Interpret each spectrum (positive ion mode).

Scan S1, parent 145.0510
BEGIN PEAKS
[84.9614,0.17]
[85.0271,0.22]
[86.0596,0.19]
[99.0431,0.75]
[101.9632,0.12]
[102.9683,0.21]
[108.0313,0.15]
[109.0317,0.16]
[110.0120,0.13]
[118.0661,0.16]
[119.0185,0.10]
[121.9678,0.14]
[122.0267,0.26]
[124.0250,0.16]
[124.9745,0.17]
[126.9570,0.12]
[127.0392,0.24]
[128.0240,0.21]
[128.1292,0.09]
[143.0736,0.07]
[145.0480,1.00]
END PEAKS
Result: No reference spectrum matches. No confident formula. Neutral losses: NH3 to 128.0240, H2O to 127.0392. Fragments with one fitting formula: 127.0392 C6H7O3+. Elutes at 0.7 min.

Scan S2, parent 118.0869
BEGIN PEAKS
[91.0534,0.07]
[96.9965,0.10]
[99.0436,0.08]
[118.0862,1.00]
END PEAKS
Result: Ion formula probably C5H12NO2+. This scan alone may not settle the call. Elutes at 0.8 min.

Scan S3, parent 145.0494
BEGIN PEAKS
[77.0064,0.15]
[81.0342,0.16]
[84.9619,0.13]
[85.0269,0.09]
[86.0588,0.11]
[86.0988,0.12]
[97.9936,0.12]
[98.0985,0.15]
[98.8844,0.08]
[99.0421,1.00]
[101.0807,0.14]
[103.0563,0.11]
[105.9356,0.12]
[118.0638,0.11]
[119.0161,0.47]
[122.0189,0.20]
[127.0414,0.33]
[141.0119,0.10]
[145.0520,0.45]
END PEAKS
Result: Ion formula C6H9O4+; adduct and structure open. Elutes at 1.8 min.

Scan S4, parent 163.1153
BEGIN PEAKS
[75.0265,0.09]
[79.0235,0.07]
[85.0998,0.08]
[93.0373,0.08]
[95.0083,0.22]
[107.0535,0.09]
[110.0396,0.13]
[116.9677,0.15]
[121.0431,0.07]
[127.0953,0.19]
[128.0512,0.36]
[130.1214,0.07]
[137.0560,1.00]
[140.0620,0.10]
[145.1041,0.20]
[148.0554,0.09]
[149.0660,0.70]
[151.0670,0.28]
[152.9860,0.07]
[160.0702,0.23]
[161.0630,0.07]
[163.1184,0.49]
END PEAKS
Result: Ion formula probably C8H19OS+. This spectrum alone may not be enough to confirm it. Much of the strong signal is not assigned to this ion. Elutes at 2.8 min.

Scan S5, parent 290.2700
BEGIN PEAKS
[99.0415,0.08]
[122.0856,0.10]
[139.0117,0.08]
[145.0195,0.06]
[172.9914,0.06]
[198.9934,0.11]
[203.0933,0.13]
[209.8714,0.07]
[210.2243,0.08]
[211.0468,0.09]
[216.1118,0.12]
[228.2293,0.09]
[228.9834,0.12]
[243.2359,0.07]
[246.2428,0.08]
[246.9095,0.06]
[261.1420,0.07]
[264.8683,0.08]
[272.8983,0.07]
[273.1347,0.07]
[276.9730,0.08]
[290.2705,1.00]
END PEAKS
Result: Ion formula probably C16H36NO3+. This scan alone may not settle the call. Elutes at 3.4 min.

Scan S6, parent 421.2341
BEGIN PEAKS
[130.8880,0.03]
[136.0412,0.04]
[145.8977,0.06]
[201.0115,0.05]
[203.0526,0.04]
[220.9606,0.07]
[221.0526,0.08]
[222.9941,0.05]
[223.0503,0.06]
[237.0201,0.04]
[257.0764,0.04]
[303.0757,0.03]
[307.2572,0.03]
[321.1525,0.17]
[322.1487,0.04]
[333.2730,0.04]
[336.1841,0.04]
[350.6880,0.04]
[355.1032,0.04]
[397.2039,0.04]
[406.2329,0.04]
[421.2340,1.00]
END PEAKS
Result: Ion formula probably C18H39NaO7P+. Elutes at 4.9 min.

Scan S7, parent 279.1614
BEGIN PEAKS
[81.0652,0.05]
[95.0869,0.05]
[99.0473,0.05]
[116.0036,0.05]
[121.0341,0.14]
[129.0632,0.04]
[129.1288,0.04]
[149.0218,1.00] C8H5O3+
[150.0337,0.12]
[165.0574,0.04]
[167.0376,0.05]
[169.1452,0.04]
[171.1192,0.05]
[195.1063,0.04]
[209.0009,0.06]
[222.2007,0.05]
[233.1301,0.03]
[254.9976,0.04]
[269.1769,0.03]
[271.1245,0.04]
[275.1522,0.18]
[277.2219,0.05]
END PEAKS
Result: Likely formula C16H22O4 ([M+H]+, ion C16H23O4+). This scan alone may not settle the call. (p = 0.84). Elutes at 5.0 min.

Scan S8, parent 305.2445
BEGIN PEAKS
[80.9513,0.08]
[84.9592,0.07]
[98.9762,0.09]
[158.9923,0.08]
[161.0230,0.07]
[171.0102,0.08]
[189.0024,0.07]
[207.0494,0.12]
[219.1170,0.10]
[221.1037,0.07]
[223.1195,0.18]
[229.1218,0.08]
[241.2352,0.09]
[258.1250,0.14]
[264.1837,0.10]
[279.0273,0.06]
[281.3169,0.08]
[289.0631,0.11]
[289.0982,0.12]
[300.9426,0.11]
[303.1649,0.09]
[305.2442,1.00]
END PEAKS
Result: Ion formula probably C18H34NaO2+. Another ion of the same compound would help confirm this. Elutes at 5.8 min.

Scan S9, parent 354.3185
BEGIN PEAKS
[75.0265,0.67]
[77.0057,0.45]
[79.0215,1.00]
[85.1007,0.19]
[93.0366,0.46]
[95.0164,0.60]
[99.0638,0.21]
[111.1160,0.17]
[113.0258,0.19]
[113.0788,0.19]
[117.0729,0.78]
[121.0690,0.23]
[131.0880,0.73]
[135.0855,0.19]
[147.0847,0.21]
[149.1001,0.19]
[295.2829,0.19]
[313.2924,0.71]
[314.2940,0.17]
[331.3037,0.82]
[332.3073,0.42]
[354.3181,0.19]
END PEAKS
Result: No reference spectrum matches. No confident formula. Fragments with one fitting formula: 111.1160 C8H15+, 85.1007 C6H13+. Elutes at 6.0 min.

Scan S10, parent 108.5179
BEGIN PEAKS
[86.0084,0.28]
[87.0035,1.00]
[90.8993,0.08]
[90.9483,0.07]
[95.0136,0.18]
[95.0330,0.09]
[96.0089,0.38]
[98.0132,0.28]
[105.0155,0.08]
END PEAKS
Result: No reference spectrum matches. No confident formula. Elutes at 6.3 min.

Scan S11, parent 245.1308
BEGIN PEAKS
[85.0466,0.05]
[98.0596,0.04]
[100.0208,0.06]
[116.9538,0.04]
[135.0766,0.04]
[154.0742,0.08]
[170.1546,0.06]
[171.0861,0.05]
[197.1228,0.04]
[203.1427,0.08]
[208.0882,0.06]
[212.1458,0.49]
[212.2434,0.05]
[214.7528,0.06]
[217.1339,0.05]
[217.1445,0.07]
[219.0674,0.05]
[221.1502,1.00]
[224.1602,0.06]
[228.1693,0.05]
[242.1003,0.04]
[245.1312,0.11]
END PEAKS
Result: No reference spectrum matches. No confident formula. Fragments with one fitting formula: 170.1546 C10H20NO+. Elutes at 6.5 min.

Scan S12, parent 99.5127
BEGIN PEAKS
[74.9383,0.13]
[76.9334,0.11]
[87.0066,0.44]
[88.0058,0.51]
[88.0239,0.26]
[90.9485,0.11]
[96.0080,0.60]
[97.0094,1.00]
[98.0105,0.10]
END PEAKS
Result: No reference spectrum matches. No confident formula. Elutes at 6.7 min.

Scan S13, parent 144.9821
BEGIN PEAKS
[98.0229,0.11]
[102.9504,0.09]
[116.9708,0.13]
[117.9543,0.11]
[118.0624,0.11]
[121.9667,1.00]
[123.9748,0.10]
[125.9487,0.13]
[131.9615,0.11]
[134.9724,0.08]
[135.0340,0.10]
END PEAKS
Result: Likely inorganic or metal-containing ion. (p = 0.80). Elutes at 7.5 min.

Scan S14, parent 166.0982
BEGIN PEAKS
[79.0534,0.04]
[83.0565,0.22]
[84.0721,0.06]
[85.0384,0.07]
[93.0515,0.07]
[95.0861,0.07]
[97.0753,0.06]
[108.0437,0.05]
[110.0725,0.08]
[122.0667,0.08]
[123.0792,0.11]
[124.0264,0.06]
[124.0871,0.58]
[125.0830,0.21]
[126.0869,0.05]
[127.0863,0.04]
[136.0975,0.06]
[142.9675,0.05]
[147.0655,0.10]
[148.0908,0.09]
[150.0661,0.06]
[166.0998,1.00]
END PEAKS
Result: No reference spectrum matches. No confident formula. Neutral losses: C2H2O to 124.0871. Fragments with one fitting formula: 97.0753 C5H9N2+, 95.0861 C7H11+, 85.0384 C3H5N2O+. Elutes at 8.9 min.

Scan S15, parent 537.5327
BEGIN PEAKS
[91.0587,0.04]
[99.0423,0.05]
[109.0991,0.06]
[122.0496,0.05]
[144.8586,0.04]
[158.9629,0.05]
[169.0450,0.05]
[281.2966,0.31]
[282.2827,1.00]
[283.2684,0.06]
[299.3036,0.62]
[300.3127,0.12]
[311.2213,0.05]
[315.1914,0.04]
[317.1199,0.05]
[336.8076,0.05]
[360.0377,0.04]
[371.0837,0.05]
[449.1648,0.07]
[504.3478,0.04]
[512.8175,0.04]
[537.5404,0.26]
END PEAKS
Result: Ion formula probably C34H69N2O2+. Elutes at 9.2 min.

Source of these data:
MS platform: maXis
Run type: blank
Method: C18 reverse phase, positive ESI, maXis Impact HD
Dataset: HMP cultures full set
Keywords: bacteria, cultures, gut
